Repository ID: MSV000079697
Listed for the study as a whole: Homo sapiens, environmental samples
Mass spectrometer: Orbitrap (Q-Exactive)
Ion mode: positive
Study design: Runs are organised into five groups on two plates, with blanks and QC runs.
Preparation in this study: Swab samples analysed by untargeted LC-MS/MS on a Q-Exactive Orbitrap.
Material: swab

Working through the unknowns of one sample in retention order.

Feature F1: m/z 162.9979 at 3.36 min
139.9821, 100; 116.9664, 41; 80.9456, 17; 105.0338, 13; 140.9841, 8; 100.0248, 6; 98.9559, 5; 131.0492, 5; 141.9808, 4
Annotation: Reads as inorganic or metal-containing ion.

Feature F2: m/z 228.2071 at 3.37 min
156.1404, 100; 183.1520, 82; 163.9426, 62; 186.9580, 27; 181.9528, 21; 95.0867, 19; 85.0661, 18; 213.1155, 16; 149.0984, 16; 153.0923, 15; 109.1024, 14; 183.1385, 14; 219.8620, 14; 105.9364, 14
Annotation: Best ion formula, uncertain: C12H26N3O+. The call may need more than this one scan.

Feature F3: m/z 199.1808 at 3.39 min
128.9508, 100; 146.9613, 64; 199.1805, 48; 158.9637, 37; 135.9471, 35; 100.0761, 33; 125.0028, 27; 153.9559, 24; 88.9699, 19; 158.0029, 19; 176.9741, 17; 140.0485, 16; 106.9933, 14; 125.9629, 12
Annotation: Best ion formula, uncertain: C11H23N2O+. This ion alone may not settle the call. Much of the strong signal is not assigned to this ion.

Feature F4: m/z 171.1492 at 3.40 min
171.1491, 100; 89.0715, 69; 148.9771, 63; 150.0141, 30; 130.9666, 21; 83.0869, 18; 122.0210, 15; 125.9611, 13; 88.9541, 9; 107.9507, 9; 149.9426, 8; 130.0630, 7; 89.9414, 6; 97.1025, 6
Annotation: Ion formula C9H19N2O+; adduct and structure open. This scan alone may not settle the call.

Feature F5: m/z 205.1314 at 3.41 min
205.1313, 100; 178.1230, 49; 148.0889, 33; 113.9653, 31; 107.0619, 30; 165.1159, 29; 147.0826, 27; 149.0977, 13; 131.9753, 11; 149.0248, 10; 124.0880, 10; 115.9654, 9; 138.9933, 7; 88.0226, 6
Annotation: Best ion formula, uncertain: C10H18N2NaO+. This ion alone may not settle the call. Much of the strong signal is not assigned to this ion.

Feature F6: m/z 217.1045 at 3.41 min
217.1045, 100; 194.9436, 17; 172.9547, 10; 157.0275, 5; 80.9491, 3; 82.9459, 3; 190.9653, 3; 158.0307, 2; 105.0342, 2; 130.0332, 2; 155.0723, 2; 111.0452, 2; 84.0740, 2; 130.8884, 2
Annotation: Reads as inorganic or metal-containing ion. This scan alone may not settle the call.

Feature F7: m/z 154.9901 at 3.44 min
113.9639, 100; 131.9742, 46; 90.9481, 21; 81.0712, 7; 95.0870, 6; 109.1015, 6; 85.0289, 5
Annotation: Likely iron adduct ion: FeC4H7N2O+.

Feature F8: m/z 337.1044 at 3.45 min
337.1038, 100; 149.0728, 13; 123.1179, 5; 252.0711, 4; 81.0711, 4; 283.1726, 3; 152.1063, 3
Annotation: Best ion formula, uncertain: C18H18NaO5+. This scan alone may not settle the call.

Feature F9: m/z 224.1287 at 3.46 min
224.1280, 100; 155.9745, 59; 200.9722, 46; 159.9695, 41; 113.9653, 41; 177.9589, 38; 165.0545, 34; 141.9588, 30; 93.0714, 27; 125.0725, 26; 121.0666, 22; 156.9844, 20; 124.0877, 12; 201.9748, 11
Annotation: Best ion formula, uncertain: C12H18NO3+. The call may need more than this one scan. Much of the strong signal is not assigned to this ion.

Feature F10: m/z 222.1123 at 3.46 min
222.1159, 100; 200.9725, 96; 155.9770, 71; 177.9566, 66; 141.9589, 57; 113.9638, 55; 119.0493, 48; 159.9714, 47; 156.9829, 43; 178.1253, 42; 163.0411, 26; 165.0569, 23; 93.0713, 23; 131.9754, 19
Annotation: Losses from the precursor: C5H7NO3 to 93.0713.

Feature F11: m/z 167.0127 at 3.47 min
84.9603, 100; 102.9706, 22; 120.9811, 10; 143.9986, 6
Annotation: Reads as inorganic or metal-containing ion.

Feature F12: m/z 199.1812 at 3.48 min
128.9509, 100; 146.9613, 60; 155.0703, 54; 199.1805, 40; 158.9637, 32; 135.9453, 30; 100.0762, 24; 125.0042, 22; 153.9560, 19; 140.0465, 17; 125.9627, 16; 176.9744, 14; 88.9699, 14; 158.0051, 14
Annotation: Best ion formula, uncertain: C11H23N2O+. The call may need more than this one scan. Much of the strong signal is not assigned to this ion.

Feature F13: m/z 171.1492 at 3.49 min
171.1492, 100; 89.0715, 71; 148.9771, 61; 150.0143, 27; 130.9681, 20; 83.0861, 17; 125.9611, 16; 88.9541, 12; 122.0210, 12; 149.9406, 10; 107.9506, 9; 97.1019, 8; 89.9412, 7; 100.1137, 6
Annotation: Ion formula C9H19N2O+; adduct and structure open. This scan alone may not settle the call.

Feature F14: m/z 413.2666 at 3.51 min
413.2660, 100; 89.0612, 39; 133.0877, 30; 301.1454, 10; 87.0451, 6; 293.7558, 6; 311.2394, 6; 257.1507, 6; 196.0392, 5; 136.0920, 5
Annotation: Ion formula C24H38NaO4+; adduct and structure open. This scan alone may not settle the call.

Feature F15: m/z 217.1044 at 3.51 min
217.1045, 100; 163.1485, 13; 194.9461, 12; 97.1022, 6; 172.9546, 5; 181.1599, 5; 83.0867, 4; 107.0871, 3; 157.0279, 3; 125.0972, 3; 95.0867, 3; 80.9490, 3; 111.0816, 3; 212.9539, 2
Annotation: Reads as inorganic or metal-containing ion. This scan alone may not settle the call.

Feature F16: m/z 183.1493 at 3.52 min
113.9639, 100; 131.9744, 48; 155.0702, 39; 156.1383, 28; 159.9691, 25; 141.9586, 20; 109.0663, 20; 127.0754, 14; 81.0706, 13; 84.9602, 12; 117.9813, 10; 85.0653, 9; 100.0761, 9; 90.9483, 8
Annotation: Best ion formula, uncertain: C10H19N2O+. This scan alone may not settle the call. Much of the strong signal is not assigned to this ion.

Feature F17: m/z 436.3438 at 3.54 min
149.0233, 100 C8H5O3+; 102.0928, 17; 167.0366, 16; 89.0609, 12; 143.0954, 5; 133.0876, 4
Annotation: Ion formula C26H46NO4+; adduct and structure open. This scan alone may not settle the call.
Ranked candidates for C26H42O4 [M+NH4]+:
- Dinonyl phthalate, CCCCCCCCCOC(=O)c1ccccc1C(=O)OCCCCCCCCC, p=22%
- 2-octadecoxycarbonylbenzoic acid, CCCCCCCCCCCCCCCCCCOC(=O)c1ccccc1C(=O)O, p=6%
- Octyl decyl phthalate, CCCCCCCCCCOC(=O)c1ccccc1C(=O)OCCCCCCCC, p=4%
- not listed, p=68%

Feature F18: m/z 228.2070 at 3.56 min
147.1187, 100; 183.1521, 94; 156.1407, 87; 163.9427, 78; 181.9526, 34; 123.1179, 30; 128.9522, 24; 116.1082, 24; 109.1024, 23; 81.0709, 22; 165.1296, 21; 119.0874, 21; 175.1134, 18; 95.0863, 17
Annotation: Best ion formula, uncertain: C12H26N3O+. The call may need more than this one scan.

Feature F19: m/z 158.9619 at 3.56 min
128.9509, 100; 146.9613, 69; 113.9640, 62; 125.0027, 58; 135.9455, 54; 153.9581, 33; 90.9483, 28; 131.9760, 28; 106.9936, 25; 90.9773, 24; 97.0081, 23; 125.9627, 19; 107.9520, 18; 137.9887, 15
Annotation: Reads as inorganic or metal-containing ion.

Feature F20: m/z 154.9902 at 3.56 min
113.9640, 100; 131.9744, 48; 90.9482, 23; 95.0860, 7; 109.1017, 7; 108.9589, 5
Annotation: Likely iron adduct ion: FeC4H7N2O+.

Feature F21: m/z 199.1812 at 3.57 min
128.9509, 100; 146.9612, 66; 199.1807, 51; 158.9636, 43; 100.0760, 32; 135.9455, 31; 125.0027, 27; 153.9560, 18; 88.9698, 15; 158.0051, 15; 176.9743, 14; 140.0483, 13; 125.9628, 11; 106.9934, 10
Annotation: Best ion formula, uncertain: C11H23N2O+. This ion alone may not settle the call. Much of the strong signal is not assigned to this ion.

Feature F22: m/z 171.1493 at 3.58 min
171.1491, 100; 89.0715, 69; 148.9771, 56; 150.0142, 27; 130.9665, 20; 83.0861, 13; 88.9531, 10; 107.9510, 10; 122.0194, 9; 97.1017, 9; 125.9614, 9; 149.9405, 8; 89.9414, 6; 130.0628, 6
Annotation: Ion formula C9H19N2O+; adduct and structure open. This scan alone may not settle the call.

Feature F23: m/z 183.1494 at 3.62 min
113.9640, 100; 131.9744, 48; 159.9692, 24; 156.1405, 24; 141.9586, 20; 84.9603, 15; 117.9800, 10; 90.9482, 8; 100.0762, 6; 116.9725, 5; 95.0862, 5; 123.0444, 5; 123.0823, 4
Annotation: Best ion formula, uncertain: C10H19N2O+. This scan alone may not settle the call. Much of the strong signal is not assigned to this ion.

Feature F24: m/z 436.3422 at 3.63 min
149.0234, 100 C8H5O3+; 167.0365, 15; 150.0280, 11; 89.0605, 5; 140.0700, 5
Annotation: Ion C26H46NO4+, likely [M+NH4]+ of C26H42O4; structure open. Likely class: Benzene and substituted derivatives.
Ranked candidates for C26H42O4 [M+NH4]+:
- Dinonyl phthalate, CCCCCCCCCOC(=O)c1ccccc1C(=O)OCCCCCCCCC, p=10%
- dinonan-2-yl benzene-1,3-dicarboxylate, CCCCCCCC(C)OC(=O)c1cccc(C(=O)OC(C)CCCCCCC)c1, p=3%
- Di(2,6-dimethyl-4-heptyl) phthalate, CC(C)CC(CC(C)C)OC(=O)c1ccccc1C(=O)OC(CC(C)C)CC(C)C, p=3%
- not listed, p=84%

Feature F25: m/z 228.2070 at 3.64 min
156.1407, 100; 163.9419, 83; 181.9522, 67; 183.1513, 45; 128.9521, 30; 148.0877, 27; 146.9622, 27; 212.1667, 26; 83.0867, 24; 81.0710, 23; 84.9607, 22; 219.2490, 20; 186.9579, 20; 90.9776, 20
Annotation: Best ion formula, uncertain: C12H26N3O+. The call may need more than this one scan.

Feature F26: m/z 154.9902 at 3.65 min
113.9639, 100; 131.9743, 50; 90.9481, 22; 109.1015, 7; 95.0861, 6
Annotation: Likely iron adduct ion: FeC4H7N2O+.

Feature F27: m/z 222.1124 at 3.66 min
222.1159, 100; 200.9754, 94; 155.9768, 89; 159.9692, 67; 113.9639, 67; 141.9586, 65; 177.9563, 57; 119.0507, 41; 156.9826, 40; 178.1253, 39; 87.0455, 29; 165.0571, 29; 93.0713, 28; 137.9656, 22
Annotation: Losses from the precursor: C5H7NO3 to 93.0713.

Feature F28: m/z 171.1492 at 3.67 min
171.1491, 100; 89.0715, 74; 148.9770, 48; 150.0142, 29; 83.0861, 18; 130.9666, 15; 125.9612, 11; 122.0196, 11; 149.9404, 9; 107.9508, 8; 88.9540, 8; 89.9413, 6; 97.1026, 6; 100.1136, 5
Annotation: Ion C9H19N2O+, likely [M+H]+ of C9H18N2O; structure open.

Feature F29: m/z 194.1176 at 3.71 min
194.1175, 100 C11H16NO2+ precursor; 135.0441, 45 C8H7O2+; 113.9640, 10; 89.0603, 10; 131.9743, 6; 136.0475, 5; 107.0506, 3; 133.0860, 3; 109.9603, 2; 133.0662, 2 C9H9O+
Annotation: Ion formula C11H16NO2+; adduct and structure open. This scan alone may not settle the call.
